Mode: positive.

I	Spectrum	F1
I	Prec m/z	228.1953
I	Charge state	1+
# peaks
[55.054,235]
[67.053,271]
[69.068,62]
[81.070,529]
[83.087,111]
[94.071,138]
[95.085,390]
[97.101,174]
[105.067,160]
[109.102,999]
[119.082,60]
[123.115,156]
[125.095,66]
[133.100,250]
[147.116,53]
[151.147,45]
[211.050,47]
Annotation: The ion is C13H26NO2+. A better scan would help confirm this. Confidence 0.96. Retention time: 6789 s.
Peak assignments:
  151.147: C11H19+ loss of C2H7NO2
  147.116: C11H15+ loss of C2H11NO2
  109.102: C8H13+
  97.101: C7H13+
  95.085: C7H11+
  81.070: C6H9+
  55.054: C4H7+

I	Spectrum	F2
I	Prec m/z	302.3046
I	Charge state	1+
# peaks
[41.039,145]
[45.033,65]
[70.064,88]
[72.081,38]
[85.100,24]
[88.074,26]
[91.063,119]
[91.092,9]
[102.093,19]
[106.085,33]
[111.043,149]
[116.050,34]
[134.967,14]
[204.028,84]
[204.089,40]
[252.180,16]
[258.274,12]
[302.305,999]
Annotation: The ion is C18H40NO2+. Confidence 0.98. Retention time: 6790 s.
Peak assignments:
  302.305: C18H40NO2+ precursor
  85.100: C6H13+
  72.081: C4H10N+
  70.064: C4H8N+
  45.033: C2H5O+
  41.039: C3H5+
Candidates, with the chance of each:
  stearic acid, CCCCCCCCCCCCCCCCCC(=O)O as [M+NH4]+ (30%)
  2,2'-(Tetradecylimino)diethanol, CCCCCCCCCCCCCCN(CCO)CCO as [M+H]+ (5%)
  other (65%)

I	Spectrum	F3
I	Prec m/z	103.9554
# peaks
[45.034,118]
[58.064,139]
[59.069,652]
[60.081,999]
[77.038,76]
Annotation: No confident formula. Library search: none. Retention time: 6790 s.

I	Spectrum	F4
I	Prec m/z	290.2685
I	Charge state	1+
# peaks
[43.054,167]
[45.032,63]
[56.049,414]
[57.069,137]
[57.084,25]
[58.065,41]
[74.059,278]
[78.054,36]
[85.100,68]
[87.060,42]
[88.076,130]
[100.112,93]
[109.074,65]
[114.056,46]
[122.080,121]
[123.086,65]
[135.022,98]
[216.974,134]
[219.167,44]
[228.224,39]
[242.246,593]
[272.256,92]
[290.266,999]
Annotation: Low-mass fragments fit 122.080 C4H12NO3+, 100.112 C6H14N+, 88.076 C4H10NO+, 78.054 C2H8NO2+, 74.059 C3H8NO+, 58.065 C3H8N+, 56.049 C3H6N+, 45.032 C2H5O+, 43.054 C3H7+. No confident formula. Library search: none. Retention time: 6798 s.

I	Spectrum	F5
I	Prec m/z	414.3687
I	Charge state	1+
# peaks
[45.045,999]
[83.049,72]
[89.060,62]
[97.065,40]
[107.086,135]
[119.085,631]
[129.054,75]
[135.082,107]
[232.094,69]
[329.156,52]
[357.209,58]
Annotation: Tentative formulas, best first: C23H48N3O3+ (70% of fragment height). Top candidate: [M+H]+ of C23H47N3O3. If C23H48N3O3+: fragment formulas: 129.054 C6H9O3+, 119.085 C9H11+, 107.086 C8H11+, 97.065 C6H9O+, 83.049 C5H7O+. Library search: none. Retention time: 6802 s.

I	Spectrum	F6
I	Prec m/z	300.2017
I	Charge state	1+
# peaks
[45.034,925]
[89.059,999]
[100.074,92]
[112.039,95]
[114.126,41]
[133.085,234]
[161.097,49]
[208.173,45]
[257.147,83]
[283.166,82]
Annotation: [M+NH4]+ of C12H26O7, probably Hexaethylene glycol, OCCOCCOCCOCCOCCOCCO. Confidence 0.89. Retention time: 6809 s.
Peak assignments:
  133.085: C6H13O3+ from *CCOCCOCCO
  89.059: C4H9O2+ from *CCOCCO
  45.034: C2H5O+
Candidates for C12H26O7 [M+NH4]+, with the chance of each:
  Hexaethylene glycol, OCCOCCOCCOCCOCCOCCO (89%)
  other (11%)

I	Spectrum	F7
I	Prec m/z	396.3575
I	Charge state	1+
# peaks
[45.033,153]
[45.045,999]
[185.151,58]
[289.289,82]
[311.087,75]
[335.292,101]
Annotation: Tentative formulas, best first: C23H46N3O2+ (68% of fragment height). Top candidate: [M+H]+ of C23H45N3O2. If C23H46N3O2+: assigned ions: 289.289 C21H37+, 45.033 C2H5O+. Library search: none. Retention time: 6817 s.

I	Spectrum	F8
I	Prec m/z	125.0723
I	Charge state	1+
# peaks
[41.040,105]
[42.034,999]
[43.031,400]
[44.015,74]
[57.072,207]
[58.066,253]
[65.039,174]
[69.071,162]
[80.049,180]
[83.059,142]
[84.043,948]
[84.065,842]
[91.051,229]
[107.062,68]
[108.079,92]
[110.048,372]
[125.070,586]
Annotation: Low-mass fragments fit 80.049 C5H6N+, 65.039 C5H5+, 42.034 C2H4N+. No confident formula. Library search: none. Retention time: 6818 s.

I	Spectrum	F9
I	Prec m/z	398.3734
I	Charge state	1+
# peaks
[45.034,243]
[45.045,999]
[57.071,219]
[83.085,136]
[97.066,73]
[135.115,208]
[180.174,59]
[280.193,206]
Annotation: Low-mass fragments fit 83.085 C6H11+, 45.034 C2H5O+. Tentative formulas, best first: C23H48N3O2+ (43% of fragment height). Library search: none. Retention time: 6819 s.

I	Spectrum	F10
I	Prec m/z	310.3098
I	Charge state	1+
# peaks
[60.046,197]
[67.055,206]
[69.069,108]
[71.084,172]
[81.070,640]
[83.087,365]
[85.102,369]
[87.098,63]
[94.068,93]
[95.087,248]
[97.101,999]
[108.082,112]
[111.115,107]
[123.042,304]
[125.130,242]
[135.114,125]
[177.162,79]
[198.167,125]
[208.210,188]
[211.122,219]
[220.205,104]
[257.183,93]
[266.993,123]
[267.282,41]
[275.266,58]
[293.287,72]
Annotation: The ion is C20H40NO+. Retention time: 6821 s.

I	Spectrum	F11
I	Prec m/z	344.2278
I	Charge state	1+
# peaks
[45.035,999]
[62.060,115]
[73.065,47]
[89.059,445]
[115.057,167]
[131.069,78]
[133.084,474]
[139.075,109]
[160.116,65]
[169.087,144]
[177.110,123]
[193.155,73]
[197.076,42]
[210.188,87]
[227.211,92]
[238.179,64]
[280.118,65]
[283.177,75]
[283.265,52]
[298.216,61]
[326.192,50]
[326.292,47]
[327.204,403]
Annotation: The ion is C14H34NO8+. A better scan would help confirm this. Retention time: 6823 s.

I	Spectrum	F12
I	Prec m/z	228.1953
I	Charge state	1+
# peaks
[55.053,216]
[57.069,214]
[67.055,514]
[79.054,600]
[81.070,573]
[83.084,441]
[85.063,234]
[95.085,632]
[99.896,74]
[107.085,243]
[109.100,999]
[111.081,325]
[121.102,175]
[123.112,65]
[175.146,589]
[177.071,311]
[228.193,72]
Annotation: The ion is C13H26NO2+. Confidence 0.99. Retention time: 6823 s.
Peak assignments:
  111.081: C7H11O+
  107.085: C8H11+
  95.085: C7H11+
  81.070: C6H9+
  79.054: C6H7+
  67.055: C5H7+
  57.069: C4H9+
  55.053: C4H7+

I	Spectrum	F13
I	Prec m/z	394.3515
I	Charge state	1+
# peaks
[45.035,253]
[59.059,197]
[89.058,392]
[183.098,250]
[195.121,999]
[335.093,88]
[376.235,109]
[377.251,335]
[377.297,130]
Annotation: Tentative composition C21H48NO5+. Some main peaks are unassigned, so the spectrum may be mixed. Retention time: 6825 s.

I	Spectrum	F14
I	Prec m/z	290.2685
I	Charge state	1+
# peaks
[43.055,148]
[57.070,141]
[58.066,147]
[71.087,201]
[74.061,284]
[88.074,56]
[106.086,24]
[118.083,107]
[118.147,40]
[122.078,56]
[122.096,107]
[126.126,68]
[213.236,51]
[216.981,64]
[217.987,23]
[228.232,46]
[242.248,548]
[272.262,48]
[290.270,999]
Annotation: C16H36NO3+; most likely C16H35NO3 as [M+H]+. No structure assigned. Confidence 0.73. Retention time: 6835 s.
Peak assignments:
  290.270: C16H36NO3+ precursor
  242.248: C15H32NO+ loss of CH4O2
  228.232: C14H30NO+ loss of C2H6O2
  122.096: C8H12N+
  106.086: C4H12NO2+
  74.061: C3H8NO+
  58.066: C3H8N+
  57.070: C4H9+
  43.055: C3H7+
Candidates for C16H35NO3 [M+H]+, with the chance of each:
  N,N-bis(2-hydroxyethyl)dodecan-1-amine oxide, CCCCCCCCCCCC[N+]([O-])(CCO)CCO (36%)
  other (64%)

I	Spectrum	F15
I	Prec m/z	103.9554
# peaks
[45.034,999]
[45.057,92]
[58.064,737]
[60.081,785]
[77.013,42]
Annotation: No confident formula. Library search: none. Retention time: 6836 s.

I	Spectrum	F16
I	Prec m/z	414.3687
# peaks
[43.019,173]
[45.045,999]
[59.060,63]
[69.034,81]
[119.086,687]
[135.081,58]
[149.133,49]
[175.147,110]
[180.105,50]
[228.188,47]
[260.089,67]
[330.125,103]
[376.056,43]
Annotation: Tentative formulas, best first: C23H48N3O3+ (62% of fragment height). Top candidate: [M+H]+ of C23H47N3O3. If C23H48N3O3+: assigned ions: 175.147 C13H19+, 135.081 C9H11O+, 119.086 C9H11+, 69.034 C4H5O+, 59.060 C2H7N2+, 43.019 C2H3O+. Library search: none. Retention time: 6840 s.

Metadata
Organism: Homo sapiens
Acquired on: 6545 Q-TOF LC/MS
Dose: 8 uL injection
Title: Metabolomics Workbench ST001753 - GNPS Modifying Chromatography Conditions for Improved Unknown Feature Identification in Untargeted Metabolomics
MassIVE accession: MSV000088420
